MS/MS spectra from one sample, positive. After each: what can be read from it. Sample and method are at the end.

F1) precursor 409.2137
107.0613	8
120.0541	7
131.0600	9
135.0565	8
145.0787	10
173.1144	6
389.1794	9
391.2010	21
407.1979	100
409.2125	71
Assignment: Best ion formula, uncertain: C24H29N2O4+. A better scan would help confirm this. Retention 186 s.

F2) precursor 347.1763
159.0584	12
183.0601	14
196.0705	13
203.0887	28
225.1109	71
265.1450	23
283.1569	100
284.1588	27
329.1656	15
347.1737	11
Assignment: Best ion formula, uncertain: C22H23N2O2+. This ion alone may not settle the call. Retention 192 s.

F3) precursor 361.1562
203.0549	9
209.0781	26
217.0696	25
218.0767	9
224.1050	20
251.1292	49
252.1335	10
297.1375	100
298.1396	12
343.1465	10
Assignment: Best ion formula, uncertain: C19H22FN2O4+. A better scan would help confirm this. Retention 195 s.

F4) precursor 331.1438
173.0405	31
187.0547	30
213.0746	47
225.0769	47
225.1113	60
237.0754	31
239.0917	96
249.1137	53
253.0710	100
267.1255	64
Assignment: No confident match or formula. Retention 204 s.

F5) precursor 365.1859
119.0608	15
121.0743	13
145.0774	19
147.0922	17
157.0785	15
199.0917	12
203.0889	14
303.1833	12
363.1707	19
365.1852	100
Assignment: Best ion formula, uncertain: C22H25N2O3+. A better scan would help confirm this. Retention 205 s.

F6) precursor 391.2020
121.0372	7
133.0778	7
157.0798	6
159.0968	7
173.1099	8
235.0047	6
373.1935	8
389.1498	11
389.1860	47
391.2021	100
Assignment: Best ion formula, uncertain: C24H27N2O3+. A better scan would help confirm this. Retention 207 s.

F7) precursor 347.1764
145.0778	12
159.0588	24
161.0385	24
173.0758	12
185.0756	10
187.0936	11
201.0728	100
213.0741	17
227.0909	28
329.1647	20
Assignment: Best ion formula, uncertain: C22H23N2O2+. This ion alone may not settle the call. Much of the strong signal is not assigned to this ion. Retention 216 s.

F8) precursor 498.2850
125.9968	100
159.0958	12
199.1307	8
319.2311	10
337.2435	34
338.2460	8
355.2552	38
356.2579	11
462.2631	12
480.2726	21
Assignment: Neutral losses: H2O to 480.2726, 2 H2O to 462.2631. Retention 223 s.

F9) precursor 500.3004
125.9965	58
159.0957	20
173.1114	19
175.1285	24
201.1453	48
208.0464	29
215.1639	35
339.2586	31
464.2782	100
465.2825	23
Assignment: Neutral losses: 2 H2O to 464.2782. Retention 233 s.

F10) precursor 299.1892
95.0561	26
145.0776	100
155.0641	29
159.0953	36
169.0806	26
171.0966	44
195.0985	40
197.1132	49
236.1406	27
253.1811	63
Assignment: No confident match or formula. Retention 237 s.

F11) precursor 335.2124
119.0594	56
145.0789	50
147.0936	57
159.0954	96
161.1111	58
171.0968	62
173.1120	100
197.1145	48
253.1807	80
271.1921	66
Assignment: Not annotated. Retention 237 s.

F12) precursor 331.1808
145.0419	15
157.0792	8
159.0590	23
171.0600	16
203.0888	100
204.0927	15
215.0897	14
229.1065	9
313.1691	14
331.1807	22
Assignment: Neutral losses: H2O to 313.1691. Candidate ion formulas, none certain: C14H27N4O3S+, score 0.16. Retention 239 s.

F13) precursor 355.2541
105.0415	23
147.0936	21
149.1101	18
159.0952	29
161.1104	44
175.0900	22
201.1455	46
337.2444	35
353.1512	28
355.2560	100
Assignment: Unknown. Retention 252 s.

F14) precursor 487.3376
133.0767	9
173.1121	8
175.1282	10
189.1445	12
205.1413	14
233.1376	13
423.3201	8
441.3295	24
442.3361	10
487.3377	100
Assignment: Neutral losses: CH2O2 + H2O to 423.3201. Retention 260 s.

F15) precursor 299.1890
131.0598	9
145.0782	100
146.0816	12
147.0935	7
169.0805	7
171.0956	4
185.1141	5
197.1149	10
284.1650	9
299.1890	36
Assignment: Candidate ion formulas, none certain: C16H28ClN2O+, score 0.11. Retention 263 s.

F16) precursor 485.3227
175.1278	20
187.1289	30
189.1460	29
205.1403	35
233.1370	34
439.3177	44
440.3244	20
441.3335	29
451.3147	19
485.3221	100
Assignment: Not annotated. Retention 274 s.

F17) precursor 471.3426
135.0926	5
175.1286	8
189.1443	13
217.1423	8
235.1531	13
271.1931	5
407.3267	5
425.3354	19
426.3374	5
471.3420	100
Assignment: Neutral losses: CH2O2 to 425.3354, CH2O2 + H2O to 407.3267. Retention 306 s.

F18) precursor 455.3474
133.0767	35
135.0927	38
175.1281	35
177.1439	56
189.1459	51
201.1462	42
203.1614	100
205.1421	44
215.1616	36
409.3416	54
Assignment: Neutral losses: CH2O2 to 409.3416. Retention 313 s.

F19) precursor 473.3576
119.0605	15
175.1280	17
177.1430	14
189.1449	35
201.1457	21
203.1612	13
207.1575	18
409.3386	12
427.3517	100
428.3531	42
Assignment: Neutral losses: CH2O2 to 427.3517. By mass alone: 119.0605 C7H7N2+. Retention 329 s.

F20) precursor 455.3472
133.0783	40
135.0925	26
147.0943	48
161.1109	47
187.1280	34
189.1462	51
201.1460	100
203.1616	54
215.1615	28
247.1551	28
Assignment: Unassigned. Retention 344 s.

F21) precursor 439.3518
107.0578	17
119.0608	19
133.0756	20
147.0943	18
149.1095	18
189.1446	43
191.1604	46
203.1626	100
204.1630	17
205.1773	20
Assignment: By mass alone: 133.0756 C8H9N2+, 119.0608 C7H7N2+. Retention 352 s.

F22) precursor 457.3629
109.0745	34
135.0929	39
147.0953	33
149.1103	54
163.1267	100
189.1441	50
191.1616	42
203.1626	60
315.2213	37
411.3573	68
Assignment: Neutral losses: CH2O2 to 411.3573. Retention 359 s.

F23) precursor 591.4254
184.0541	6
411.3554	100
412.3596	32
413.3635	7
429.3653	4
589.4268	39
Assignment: Best ion formula, uncertain: C35H59O7+. A better scan would help confirm this. Much of the strong signal is not assigned to this ion. Retention 361 s.

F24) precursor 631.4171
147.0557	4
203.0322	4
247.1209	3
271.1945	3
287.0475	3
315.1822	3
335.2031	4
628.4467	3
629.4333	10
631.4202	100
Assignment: Best ion formula, uncertain: C35H60NaO8+. A better scan would help confirm this. Retention 372 s.

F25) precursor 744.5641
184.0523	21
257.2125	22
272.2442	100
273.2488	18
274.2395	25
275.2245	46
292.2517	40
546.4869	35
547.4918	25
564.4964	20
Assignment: Best ion formula, uncertain: C41H78NO10+. Retention 382 s.

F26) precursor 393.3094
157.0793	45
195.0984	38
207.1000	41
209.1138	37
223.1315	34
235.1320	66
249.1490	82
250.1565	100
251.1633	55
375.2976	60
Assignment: Neutral losses: H2O to 375.2976. Retention 387 s.

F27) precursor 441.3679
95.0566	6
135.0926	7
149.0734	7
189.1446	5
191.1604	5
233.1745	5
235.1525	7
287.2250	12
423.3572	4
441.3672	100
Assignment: Neutral losses: H2O to 423.3572. Retention 398 s.

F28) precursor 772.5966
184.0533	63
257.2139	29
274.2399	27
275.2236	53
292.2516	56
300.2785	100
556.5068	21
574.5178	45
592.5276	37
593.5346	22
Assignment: Unknown. Retention 406 s.

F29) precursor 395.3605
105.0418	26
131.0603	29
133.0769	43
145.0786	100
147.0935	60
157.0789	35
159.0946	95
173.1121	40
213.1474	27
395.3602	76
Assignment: By mass alone: 131.0603 C8H7N2+. Retention 409 s.

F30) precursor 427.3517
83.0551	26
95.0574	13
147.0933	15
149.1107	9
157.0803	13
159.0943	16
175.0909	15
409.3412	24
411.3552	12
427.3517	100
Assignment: Neutral losses: H2O to 409.3412. Retention 413 s.

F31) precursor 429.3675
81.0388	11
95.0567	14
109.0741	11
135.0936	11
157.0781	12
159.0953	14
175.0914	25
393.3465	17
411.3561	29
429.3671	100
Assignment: Neutral losses: H2O to 411.3561, 2 H2O to 393.3465. Retention 422 s.

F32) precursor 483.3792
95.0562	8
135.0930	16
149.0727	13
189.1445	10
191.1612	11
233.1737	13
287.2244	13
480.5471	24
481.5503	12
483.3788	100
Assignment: No confident match or formula. Retention 427 s.

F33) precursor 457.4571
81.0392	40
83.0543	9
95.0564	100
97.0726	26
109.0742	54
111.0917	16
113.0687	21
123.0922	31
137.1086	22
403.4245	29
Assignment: Neutral losses: 3 H2O to 403.4245. By mass alone: 111.0917 C6H11N2+. Retention 437 s.

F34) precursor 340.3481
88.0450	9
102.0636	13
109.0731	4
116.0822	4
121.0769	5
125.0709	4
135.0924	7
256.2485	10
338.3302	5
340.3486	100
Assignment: By mass alone: 125.0709 C6H9N2O+, 116.0822 C4H10N3O+. Retention 439 s.

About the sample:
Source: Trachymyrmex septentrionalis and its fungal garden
MS platform: impact HD
Extract: dichloromethane:methanol 2:1
Material: fungus garden
Latitude and longitude as deposited: 39.78 N, 74.63 W
Title: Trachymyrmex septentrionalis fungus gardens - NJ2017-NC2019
